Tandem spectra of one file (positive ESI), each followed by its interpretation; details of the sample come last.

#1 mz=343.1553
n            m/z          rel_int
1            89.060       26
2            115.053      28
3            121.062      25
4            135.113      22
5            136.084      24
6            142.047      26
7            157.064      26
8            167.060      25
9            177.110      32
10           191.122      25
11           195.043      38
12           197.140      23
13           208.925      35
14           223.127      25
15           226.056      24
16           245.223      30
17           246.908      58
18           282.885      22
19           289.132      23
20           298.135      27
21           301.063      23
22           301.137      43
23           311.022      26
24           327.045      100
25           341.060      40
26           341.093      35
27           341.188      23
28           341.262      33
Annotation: Low-mass fragments fit 89.060 C4H9O2+. It comes off at 15.4 min.

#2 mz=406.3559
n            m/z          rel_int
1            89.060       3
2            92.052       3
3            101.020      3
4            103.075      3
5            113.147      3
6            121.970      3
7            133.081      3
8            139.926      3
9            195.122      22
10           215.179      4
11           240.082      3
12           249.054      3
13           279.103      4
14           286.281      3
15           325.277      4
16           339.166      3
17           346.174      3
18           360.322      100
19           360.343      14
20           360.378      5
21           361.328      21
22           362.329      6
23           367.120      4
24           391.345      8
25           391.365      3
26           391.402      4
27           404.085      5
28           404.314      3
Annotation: Ranked ion formulas (unconfirmed): C22H48NO5+ (52% of fragment height). It comes off at 15.7 min.

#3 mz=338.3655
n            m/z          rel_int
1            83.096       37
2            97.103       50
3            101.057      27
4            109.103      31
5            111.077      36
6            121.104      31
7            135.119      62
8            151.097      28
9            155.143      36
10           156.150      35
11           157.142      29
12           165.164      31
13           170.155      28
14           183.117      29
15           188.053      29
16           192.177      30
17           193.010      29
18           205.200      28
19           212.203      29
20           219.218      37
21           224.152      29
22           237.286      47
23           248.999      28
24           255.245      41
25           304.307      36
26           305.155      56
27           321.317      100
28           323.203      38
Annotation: Low-mass fragments fit 135.119 C10H15+, 109.103 C8H13+, 97.103 C7H13+. It comes off at 15.7 min.

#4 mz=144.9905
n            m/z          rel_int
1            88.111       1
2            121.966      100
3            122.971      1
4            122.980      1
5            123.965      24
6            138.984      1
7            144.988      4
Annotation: Reads as inorganic or metal-containing ion. Estimated probability 0.80. It comes off at 15.4 min.

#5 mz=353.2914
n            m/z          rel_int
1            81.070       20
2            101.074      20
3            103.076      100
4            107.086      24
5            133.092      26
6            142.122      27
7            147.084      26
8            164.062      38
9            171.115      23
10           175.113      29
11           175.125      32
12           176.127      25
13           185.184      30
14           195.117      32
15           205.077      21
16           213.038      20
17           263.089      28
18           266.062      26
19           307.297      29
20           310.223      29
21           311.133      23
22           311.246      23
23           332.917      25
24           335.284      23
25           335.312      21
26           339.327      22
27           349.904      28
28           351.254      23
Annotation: Low-mass fragments fit 107.086 C8H11+. It comes off at 15.3 min.

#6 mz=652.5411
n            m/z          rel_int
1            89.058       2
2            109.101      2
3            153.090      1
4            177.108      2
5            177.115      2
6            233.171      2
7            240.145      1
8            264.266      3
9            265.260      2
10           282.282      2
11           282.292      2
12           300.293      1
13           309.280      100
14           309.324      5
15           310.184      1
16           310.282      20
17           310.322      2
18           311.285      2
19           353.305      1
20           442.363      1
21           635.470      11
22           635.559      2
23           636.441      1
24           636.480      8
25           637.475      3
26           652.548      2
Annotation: Ion formula probably C35H74NO9+. Estimated probability 0.69. It comes off at 15.9 min.
Peak formulas, by exact mass: 309.280 C20H37O2+

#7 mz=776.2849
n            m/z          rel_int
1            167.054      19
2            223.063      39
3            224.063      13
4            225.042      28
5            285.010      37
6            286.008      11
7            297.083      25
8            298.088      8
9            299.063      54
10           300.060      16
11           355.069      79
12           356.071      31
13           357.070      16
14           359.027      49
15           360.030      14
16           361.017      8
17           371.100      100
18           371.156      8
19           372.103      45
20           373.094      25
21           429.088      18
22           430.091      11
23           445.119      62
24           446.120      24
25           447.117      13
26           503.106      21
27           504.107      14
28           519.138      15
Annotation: Reads as siloxane background ion. Estimated probability 0.95. It comes off at 15.9 min.

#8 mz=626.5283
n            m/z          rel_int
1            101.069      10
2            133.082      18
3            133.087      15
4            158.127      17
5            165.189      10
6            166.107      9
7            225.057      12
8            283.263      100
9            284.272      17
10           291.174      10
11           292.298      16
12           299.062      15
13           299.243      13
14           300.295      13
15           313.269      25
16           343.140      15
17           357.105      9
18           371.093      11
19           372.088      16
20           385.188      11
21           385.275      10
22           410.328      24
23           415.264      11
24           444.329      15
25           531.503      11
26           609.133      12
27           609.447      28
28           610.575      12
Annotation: Low-mass fragments fit 158.127 C7H16N3O+, 101.069 C4H9N2O+. It comes off at 15.8 min.

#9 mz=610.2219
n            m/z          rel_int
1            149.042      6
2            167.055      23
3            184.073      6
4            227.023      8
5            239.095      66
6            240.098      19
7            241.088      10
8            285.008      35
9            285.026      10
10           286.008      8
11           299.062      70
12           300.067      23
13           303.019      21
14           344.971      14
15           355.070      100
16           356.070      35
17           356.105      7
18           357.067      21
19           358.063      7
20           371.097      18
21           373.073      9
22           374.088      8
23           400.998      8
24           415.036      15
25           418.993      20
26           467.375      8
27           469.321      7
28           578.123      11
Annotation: Reads as siloxane background ion. Estimated probability 0.95. It comes off at 15.2 min.

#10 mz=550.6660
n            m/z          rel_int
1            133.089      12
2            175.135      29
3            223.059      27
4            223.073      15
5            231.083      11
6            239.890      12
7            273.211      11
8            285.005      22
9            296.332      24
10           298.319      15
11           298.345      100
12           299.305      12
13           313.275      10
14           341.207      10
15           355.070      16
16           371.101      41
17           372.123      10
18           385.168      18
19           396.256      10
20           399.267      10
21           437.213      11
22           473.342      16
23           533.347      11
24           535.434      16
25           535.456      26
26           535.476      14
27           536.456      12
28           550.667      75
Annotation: Reads as siloxane background ion. This scan alone may not settle the call. Estimated probability 0.80. It comes off at 15.7 min.

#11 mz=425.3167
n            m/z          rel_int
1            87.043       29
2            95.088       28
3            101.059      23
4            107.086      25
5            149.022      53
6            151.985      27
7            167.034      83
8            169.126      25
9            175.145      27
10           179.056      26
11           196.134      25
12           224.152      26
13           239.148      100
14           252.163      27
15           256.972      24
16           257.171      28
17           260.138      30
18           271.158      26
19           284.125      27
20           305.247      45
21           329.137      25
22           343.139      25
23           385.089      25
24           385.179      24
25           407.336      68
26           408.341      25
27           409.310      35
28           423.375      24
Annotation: Low-mass fragments fit 107.086 C8H11+, 87.043 C4H7O2+. It comes off at 15.4 min.

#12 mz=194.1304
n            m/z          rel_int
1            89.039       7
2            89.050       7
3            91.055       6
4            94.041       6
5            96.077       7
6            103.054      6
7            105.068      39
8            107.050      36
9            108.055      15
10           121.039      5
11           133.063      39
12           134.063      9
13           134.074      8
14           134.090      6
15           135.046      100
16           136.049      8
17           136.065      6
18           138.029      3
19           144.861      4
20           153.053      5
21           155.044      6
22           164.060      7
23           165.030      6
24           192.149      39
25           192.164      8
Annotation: Ion formula probably C10H16N3O+. This spectrum alone may not be enough to confirm it. It comes off at 15.9 min.

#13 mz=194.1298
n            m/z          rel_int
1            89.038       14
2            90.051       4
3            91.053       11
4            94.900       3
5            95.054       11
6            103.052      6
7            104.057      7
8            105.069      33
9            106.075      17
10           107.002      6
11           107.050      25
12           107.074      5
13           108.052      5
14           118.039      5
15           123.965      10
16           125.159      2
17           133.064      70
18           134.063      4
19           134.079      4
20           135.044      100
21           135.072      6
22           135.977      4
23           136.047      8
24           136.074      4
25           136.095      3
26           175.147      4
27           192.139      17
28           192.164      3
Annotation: Ranked ion formulas (unconfirmed): C10H16N3O+ (52% of fragment height). It comes off at 15.3 min.

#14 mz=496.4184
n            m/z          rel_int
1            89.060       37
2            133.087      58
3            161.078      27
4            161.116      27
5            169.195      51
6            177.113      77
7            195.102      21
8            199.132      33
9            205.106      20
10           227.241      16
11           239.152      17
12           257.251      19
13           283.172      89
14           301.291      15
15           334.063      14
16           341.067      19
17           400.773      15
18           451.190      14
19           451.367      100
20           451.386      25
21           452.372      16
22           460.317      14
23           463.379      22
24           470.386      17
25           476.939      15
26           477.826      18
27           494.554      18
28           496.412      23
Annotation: Low-mass fragments fit 169.195 C12H25+, 89.060 C4H9O2+. It comes off at 15.3 min.

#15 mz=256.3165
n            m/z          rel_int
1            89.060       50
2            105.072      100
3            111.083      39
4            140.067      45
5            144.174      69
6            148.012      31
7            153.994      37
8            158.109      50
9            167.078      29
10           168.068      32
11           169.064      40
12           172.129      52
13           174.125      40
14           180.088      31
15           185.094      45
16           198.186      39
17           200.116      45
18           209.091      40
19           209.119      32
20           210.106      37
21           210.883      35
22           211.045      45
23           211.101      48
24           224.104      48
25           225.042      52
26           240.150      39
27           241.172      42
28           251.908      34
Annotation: Not annotated. It comes off at 15.2 min.

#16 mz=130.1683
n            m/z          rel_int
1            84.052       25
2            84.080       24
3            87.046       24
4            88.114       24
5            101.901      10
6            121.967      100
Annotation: Not annotated. It comes off at 15.8 min.

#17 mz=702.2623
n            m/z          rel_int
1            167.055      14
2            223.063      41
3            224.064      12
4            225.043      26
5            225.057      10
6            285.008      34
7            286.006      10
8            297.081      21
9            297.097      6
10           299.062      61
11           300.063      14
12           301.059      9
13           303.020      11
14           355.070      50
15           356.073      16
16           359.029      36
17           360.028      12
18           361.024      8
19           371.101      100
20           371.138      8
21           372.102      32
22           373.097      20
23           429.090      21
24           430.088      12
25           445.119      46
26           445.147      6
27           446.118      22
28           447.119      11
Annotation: Reads as siloxane background ion. Estimated probability 0.95. It comes off at 15.5 min.

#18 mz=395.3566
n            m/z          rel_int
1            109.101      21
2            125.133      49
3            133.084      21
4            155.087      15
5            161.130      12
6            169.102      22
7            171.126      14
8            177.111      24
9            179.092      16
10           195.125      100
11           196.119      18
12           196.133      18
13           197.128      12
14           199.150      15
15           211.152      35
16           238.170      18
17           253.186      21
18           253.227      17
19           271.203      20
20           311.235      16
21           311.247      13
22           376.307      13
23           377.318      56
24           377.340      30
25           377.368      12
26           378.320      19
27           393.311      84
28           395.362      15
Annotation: Low-mass fragments fit 125.133 C9H17+. It comes off at 15.4 min.

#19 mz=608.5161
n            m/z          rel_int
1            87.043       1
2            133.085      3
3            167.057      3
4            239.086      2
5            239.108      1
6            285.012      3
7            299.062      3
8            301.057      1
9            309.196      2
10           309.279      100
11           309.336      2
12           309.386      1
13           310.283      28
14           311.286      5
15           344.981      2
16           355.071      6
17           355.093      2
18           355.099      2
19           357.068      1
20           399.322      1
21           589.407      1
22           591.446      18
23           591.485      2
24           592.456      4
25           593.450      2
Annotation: Ranked ion formulas (unconfirmed): C33H70NO8+ (59% of fragment height). It comes off at 15.9 min.
